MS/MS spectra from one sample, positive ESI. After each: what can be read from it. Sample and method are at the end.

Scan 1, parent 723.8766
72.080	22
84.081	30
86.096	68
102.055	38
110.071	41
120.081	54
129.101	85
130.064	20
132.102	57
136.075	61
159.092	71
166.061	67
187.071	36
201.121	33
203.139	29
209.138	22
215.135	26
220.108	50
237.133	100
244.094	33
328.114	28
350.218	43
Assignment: Low-mass fragments fit 102.055 C4H8NO2+, 86.096 C5H12N+, 84.081 C5H10N+, 72.080 C4H10N+. Commonly read as 86.096 (leucine or isoleucine immonium), 84.081 (lysine or pipecolate immonium), though other structures fit. No formula scored well. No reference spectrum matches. Eluted at 4.6 min.

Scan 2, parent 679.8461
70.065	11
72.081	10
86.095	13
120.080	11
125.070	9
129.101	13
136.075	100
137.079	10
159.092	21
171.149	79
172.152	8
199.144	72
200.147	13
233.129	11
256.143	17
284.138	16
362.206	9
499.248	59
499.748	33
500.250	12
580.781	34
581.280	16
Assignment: Low-mass fragments fit 86.095 C5H12N+, 72.081 C4H10N+, 70.065 C4H8N+. No formula scored well. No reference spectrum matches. Eluted at 4.6 min.

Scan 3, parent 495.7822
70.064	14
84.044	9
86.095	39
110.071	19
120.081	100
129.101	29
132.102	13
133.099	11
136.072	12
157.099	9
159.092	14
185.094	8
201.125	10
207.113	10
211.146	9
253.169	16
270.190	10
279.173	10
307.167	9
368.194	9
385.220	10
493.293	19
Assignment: Low-mass fragments fit 86.095 C5H12N+, 70.064 C4H8N+. Commonly read as 86.095 (leucine or isoleucine immonium), though other structures fit. No formula scored well. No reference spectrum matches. Eluted at 4.7 min.

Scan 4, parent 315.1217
93.069	6	C7H9+
103.052	6
105.069	10	C8H9+
107.048	47	C7H7O+
108.054	5
110.069	6
119.083	6	C9H11+
123.044	21	C7H7O2+
131.085	6	C10H11+
133.064	100	C9H9O+
133.101	5	C10H13+
134.067	9
144.058	5
145.066	34	C10H9O+
147.080	9	C10H11O+
149.058	8	C9H9O2+
157.103	5
161.058	5	C10H9O2+
161.098	8
171.114	6	C13H15+
235.109	8	C17H15O+ loss of CH4O4
245.095	8
Assignment: C18H19O5+; most likely C18H18O5 as [M+H]+. No structure assigned. Estimated probability 0.89. Eluted at 4.7 min.
Chance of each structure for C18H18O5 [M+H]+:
- 5-Hydroxyenterolactone, O=C1OCC(Cc2cccc(O)c2)C1Cc1cc(O)cc(O)c1: 0.21
- 4'-Hydroxyenterolactone, O=C1OCC(Cc2ccc(O)c(O)c2)C1Cc1cccc(O)c1: 0.10
- 4-Hydroxyenterolactone, O=C1OCC(Cc2cccc(O)c2)C1Cc1ccc(O)c(O)c1: 0.08
- 2-Hydroxyenterolactone, O=C1OCC(Cc2cccc(O)c2)C1Cc1cccc(O)c1O: 0.04
- 6-Hydroxyenterolactone, O=C1OCC(Cc2cccc(O)c2)C1Cc1cc(O)ccc1O: 0.04
- something else: 0.53

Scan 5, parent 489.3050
70.065	15	C4H8N+
84.079	10	C5H10N+
86.096	53	C5H12N+
110.071	18	C5H8N3+
116.070	30	C5H10NO2+
120.080	87	C8H10N+
121.085	14
129.103	25	C6H13N2O+
133.101	9	C10H13+
136.075	16	C8H10NO+
143.117	9	C7H15N2O+
159.095	13
180.104	16
201.124	16
229.154	39	C11H21N2O3+
233.165	100	C14H21N2O+
234.164	12
245.058	15	C17H9O2+
261.159	44	C15H21N2O2+
263.139	21
487.300	12
487.348	15
Assignment: Best ion formula, uncertain: C26H41N4O5+. Estimated probability 0.52. Eluted at 4.6 min.

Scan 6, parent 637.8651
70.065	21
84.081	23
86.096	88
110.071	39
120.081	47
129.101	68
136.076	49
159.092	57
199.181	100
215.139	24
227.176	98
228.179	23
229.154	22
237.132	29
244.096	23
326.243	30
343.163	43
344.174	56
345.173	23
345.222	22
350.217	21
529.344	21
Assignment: Low-mass fragments fit 86.096 C5H12N+, 84.081 C5H10N+, 70.065 C4H8N+. Commonly read as 86.096 (leucine or isoleucine immonium), 84.081 (lysine or pipecolate immonium), 70.065 (proline immonium), though other structures fit. No formula scored well. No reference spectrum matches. Eluted at 4.6 min.

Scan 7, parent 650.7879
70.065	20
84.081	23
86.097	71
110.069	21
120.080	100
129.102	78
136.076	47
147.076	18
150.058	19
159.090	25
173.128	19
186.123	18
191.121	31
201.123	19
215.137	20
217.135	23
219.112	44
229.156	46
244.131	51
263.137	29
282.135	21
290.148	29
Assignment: Low-mass fragments fit 86.097 C5H12N+, 84.081 C5H10N+, 70.065 C4H8N+. Commonly read as 86.097 (leucine or isoleucine immonium), 84.081 (lysine or pipecolate immonium), 70.065 (proline immonium), though other structures fit. No formula scored well. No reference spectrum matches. Eluted at 4.6 min.

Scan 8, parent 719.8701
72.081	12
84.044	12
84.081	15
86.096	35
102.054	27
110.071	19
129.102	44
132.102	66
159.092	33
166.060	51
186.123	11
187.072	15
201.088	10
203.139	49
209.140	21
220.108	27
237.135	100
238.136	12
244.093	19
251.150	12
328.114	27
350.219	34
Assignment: Low-mass fragments fit 102.054 C4H8NO2+, 86.096 C5H12N+, 84.081 C5H10N+, 72.081 C4H10N+. Commonly read as 86.096 (leucine or isoleucine immonium), though other structures fit. No formula scored well. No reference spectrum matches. Eluted at 4.6 min.

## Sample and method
Organism or sample type: Rattus norvegicus
Instrument: impact
Preparation in this study: Cecal contents weighed and extracted with added solvent in deep-well plate; C18 reversed-phase UHPLC, Bruker maXis Impact, positive mode LC-MS/MS.
Material: cecal content
Method: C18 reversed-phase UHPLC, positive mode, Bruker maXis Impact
Tags: GNPS, Metabolomics
